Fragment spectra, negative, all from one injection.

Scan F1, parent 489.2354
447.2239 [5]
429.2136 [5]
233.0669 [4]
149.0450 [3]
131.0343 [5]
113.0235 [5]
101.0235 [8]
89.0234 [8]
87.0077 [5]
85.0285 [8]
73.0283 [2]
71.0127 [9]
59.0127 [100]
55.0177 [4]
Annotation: Formula candidates: C24H33N4O7-, score 0.11. Energy setting: 27.5.

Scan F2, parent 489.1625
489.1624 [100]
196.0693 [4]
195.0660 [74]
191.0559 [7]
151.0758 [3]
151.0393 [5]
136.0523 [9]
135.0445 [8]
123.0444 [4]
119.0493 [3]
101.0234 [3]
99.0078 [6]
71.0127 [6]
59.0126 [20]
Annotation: Formula candidates: C22H25N4O9-, score 0.15. Energy setting: 27.5.

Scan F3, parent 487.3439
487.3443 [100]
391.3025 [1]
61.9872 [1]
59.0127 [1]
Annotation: Ion formula C30H47O5-; adduct and structure open. Energy setting: 27.5.

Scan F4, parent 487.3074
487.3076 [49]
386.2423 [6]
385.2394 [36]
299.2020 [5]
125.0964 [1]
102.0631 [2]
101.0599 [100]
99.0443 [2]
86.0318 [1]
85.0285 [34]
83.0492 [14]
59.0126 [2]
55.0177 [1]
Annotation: Formula candidates: C30H39N4O2-, score 0.09. Energy setting: 27.5.

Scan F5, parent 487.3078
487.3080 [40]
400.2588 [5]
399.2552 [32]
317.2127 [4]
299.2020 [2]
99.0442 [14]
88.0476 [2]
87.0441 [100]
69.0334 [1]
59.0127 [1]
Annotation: Formula candidates: C30H39N4O2-, score 0.21. Energy setting: 27.5.

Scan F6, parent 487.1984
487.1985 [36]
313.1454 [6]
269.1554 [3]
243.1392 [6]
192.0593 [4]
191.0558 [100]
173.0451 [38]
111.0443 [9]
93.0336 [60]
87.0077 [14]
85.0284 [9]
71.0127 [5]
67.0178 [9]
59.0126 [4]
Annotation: Formula candidates: C27H27N4O5-, score 0.16. Energy setting: 27.5.

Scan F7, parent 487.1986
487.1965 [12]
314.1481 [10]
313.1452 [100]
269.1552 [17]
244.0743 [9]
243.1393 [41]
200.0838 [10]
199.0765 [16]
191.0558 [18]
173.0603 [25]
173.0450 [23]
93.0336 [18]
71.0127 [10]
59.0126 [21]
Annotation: Formula candidates: C27H27N4O5-, score 0.22. Energy setting: 27.5.

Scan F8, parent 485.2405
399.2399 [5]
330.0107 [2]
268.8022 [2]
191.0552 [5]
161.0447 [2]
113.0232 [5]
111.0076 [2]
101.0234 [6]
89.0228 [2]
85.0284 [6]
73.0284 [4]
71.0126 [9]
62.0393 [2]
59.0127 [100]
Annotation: Formula candidates: C25H33N4O6-, score 0.21. Energy setting: 27.5.

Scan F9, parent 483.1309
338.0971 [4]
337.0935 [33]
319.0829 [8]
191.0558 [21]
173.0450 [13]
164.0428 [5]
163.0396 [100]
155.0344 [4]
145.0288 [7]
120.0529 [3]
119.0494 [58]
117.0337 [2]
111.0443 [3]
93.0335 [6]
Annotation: Unknown. Energy setting: 27.5.

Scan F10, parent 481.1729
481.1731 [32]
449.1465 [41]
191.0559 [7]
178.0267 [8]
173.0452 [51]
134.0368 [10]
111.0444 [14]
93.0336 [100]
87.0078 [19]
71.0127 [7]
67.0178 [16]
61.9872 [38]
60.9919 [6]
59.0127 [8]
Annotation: Formula candidates: C24H25N4O7-, score 0.12. Neutral losses: CH4O to 449.1465. Energy setting: 27.5.

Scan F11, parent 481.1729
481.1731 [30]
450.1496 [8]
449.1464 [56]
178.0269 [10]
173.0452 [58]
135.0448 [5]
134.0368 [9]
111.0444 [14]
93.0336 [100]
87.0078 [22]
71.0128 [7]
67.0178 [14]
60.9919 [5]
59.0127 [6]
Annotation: Formula candidates: C24H25N4O7-, score 0.14. Neutral losses: CH4O to 449.1464. Energy setting: 27.5.

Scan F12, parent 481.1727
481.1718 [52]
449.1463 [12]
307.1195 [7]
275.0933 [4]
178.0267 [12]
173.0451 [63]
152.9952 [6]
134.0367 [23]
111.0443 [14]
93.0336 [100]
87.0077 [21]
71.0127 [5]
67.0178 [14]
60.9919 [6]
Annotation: Formula candidates: C24H25N4O7-, score 0.16. Neutral losses: CH4O to 449.1463. Energy setting: 27.5.

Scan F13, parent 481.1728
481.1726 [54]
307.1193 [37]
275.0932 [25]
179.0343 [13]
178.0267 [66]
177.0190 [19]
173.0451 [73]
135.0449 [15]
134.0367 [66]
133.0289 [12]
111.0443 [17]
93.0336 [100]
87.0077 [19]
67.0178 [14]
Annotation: Ion formula C23H29O11-; adduct and structure open. Class: Organooxygen compounds. (p = 0.95). Energy setting: 27.5.
Annotated peaks: m/z 133.0289 C8H5O2- | m/z 134.0367 C8H6O2-• | m/z 135.0449 C8H7O2- | m/z 173.0451 C7H9O5- | m/z 177.0190 C9H5O4- | m/z 178.0267 C9H6O4-• | m/z 275.0932 C15H15O5- | m/z 307.1193 C16H19O6- | m/z 481.1726 precursor

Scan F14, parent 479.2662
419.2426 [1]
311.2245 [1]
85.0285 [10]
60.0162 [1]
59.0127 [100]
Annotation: Formula candidates: C27H35N4O4-, score 0.15. Energy setting: 27.5.

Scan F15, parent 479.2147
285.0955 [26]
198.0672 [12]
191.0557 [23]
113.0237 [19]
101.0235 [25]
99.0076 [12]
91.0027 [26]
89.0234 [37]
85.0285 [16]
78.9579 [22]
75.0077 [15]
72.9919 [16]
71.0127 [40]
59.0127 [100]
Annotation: Ion C21H35O12-, likely [M-H]- of C21H36O12; structure open. Energy setting: 27.5.

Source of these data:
Species named by the depositors: Solidago canadensis
Mass spectrometer: Q Exactive
Dataset: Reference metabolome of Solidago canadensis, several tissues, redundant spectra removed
